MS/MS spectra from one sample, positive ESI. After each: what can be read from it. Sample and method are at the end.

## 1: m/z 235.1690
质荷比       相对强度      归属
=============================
57.071    29        C4H9+ from *C(C)(C)C
71.965    3
82.873    2
83.061    3
112.087   3
124.087   23
150.102   3
179.106   19        C11H15O2+ from *c1cc(C=O)cc(C(C)(C)C)c1O
194.141   3
235.168   100       precursor
Identity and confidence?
[M+H]+ of C15H22O2, probably 3,5-Ditert-butyl-4-hydroxybenzaldehyde, CC(C)(C)c1cc(C=O)cc(C(C)(C)C)c1O. Eluted at 10.4 min.
Chance of each structure for C15H22O2 [M+H]+: 3,5-Ditert-butyl-4-hydroxybenzaldehyde, CC(C)(C)c1cc(C=O)cc(C(C)(C)C)c1O 74%; 3,5-Di-tert-butylsalicylaldehyde, CC(C)(C)c1cc(C=O)c(O)c(C(C)(C)C)c1 8%; something else 18%

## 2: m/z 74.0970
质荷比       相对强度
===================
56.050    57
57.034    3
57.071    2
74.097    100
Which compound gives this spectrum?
Ion formula probably C4H12N+. Eluted at 10.4 min.

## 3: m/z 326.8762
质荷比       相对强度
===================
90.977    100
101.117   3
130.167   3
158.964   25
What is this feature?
Probably not a sample metabolite as such: salt cluster ion, C2H4O4Cl2F3Na3K+. Eluted at 10.7 min.

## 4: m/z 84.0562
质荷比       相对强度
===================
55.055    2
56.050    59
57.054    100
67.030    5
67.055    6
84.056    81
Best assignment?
Fragments with one fitting formula: 67.055 C5H7+, 56.050 C3H6N+. No formula scored well. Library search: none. Eluted at 10.5 min.

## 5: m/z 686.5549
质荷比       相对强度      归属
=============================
57.071    8         C4H9+
71.086    12        C5H11+
79.055    2
93.070    4
95.049    4
97.065    3
121.065   18        C8H9O+
123.080   28        C8H11O+
141.054   15        C7H9O3+
149.059   11        C9H9O2+
151.075   30        C9H11O2+
167.070   33        C9H11O3+
169.049   28        C8H9O4+
169.086   13        C9H13O3+
179.069   3
180.037   2
195.065   50        C10H11O4+
197.081   21        C10H13O4+
213.076   2
223.059   21        C11H11O5+
241.070   100       C11H13O6+
259.081   10        C11H15O7+
297.132   25
315.142   15
Which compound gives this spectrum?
Ion formula probably C39H76NO8+. Eluted at 10.7 min.

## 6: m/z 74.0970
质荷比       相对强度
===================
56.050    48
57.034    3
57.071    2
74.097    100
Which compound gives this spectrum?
Ion formula probably C4H12N+. Eluted at 10.6 min.

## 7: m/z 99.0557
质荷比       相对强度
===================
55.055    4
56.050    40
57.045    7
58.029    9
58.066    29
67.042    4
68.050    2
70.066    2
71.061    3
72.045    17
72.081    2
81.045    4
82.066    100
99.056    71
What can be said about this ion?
Ion C4H7N2O+, likely [M+H]+ of C4H6N2O; structure open. Eluted at 10.7 min.

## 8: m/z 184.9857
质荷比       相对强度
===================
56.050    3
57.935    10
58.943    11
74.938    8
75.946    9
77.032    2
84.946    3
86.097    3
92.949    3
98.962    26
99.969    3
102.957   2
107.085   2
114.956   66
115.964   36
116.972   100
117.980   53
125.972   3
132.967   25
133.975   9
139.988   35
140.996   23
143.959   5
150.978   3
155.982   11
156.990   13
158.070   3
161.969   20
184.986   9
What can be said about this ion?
Likely inorganic or metal-containing ion. Eluted at 10.5 min.

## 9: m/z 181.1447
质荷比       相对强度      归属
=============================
56.050    26        C3H6N+
57.045    8         C2H5N2+
57.935    20
58.066    8         C3H8N+
59.061    8         C2H7N2+
68.050    8         C4H6N+
70.065    23        C4H8N+
71.061    9         C3H7N2+
82.066    11        C5H8N+ (C4H9N3 lost)
83.061    9         C4H7N2+ (C5H10N2 lost)
85.076    19        C4H9N2+ (C5H8N2 lost)
95.060    11        C5H7N2+ (C4H10N2 lost)
97.076    32        C5H9N2+ (C4H8N2 lost)
98.071    33        C4H8N3+ (C5H9N lost)
98.962    18
99.055    100
99.092    9         C5H11N2+ (C4H6N2 lost)
110.071   18        C5H8N3+ (C4H9N lost)
111.092   28        C6H11N2+ (C3H6N2 lost)
111.968   8
112.087   24        C5H10N3+ (C4H7N lost)
116.972   89
122.071   33        C6H8N3+ (C3H9N lost)
123.091   57        C7H11N2+ (C2H6N2 lost)
126.103   10        C6H12N3+ (C3H5N lost)
137.107   7         C8H13N2+ (CH4N2 lost)
138.102   33        C7H12N3+ (C2H5N lost)
139.061   20
139.097   32
139.988   58
140.082   9
140.118   10        C7H14N3+ (C2H3N lost)
163.097   7
164.081   7
164.118   44        C9H14N3+ (NH3 lost)
181.144   70        precursor
Which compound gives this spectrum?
Ion formula probably C9H17N4+. Eluted at 10.7 min.

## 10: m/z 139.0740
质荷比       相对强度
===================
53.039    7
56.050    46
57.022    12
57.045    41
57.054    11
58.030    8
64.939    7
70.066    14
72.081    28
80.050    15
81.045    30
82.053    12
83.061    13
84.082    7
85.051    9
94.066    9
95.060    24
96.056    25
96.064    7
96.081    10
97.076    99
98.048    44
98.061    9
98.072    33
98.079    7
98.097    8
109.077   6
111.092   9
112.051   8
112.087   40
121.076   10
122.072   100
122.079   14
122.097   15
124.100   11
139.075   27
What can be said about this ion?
Fragments with one fitting formula: 122.072 C6H8N3+, 109.077 C6H9N2+, 98.061 C5H8NO+, 97.076 C5H9N2+, 96.056 C4H6N3+, 95.060 C5H7N2+, 94.066 C6H8N+, 83.061 C4H7N2+, 81.045 C4H5N2+, 80.050 C5H6N+, 72.081 C4H10N+, 70.066 C4H8N+. No formula scored well. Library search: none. Eluted at 10.6 min.

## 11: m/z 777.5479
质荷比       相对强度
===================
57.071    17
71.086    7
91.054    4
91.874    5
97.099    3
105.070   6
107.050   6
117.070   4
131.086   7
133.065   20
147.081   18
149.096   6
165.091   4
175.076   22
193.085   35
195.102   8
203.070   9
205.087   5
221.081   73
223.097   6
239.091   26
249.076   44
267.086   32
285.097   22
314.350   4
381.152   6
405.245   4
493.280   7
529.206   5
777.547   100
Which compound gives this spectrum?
Fragments with one fitting formula: 131.086 C10H11+, 117.070 C9H9+, 107.050 C7H7O+, 105.070 C8H9+, 91.054 C7H7+, 71.086 C5H11+, 57.071 C4H9+. No formula scored well. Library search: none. Eluted at 10.5 min.

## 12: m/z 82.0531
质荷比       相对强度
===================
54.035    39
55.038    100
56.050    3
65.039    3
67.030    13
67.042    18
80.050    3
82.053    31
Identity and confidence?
Fragments with one fitting formula: 67.030 C3H3N2+, 54.035 C3H4N+. No formula scored well. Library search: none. Eluted at 10.8 min.

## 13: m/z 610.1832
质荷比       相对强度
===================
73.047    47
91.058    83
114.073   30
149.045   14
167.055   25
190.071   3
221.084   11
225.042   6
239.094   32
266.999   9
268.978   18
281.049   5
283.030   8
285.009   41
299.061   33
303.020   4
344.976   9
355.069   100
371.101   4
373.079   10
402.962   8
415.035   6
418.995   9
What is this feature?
Likely siloxane background ion. Eluted at 10.8 min.

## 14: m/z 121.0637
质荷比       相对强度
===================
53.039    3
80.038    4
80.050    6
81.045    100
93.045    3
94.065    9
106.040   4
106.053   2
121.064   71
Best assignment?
Fragments with one fitting formula: 81.045 C4H5N2+, 80.050 C5H6N+. No formula scored well. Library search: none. Eluted at 10.5 min.

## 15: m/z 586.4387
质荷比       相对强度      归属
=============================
57.071    36        C4H9+
147.117   5         C11H15+
170.036   17
174.031   13        C6H9NO3P+
184.052   3
226.098   12
250.062   69        C12H13NO3P+
282.161   7
306.125   64        C16H21NO3P+
362.187   72        C20H29NO3P+
418.250   76        C24H37NO3P+
474.312   100       C28H45NO3P+
530.375   83        C32H53NO3P+ (C4H8 lost)
586.438   48        precursor
What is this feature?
Ion C36H61NO3P+, likely [M+H]+ of C36H60NO3P; structure open. Likely class: Benzene and substituted derivatives. Eluted at 10.5 min.
Chance of each structure for C36H60NO3P [M+H]+: CCCCN(CCCC)P(=O)(Oc1ccc(C(C)(C)C)cc1C(C)(C)C)Oc1ccc(C(C)(C)C)cc1C(C)(C)C (in silico) 11%; CC(C)(C)c1cc(C(C)(C)C)c(OP(N)(=O)Oc2c(C(C)(C)C)cc(C(C)(C)C)cc2C(C)(C)C)c(C(C)(C)C)c1 (in silico) 3%; something else 86%

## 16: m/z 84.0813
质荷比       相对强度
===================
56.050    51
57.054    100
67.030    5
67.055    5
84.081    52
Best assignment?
Ion C5H10N+, likely [M+H]+ of C5H9N; structure open. Eluted at 10.5 min.

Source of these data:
Instrument: Q Exactive Plus
Preparation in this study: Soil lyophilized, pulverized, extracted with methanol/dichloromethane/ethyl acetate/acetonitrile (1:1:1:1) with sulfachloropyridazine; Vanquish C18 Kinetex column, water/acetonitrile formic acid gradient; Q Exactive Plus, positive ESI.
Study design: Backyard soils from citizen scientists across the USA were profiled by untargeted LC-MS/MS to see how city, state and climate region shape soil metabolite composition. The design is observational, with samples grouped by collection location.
State: PA
Method: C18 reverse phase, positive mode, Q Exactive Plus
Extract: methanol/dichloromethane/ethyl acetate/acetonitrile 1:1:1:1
Material: backyard soil
Setting: city: Etters
Project: Universtiy of Oklahoma USA soils 2019
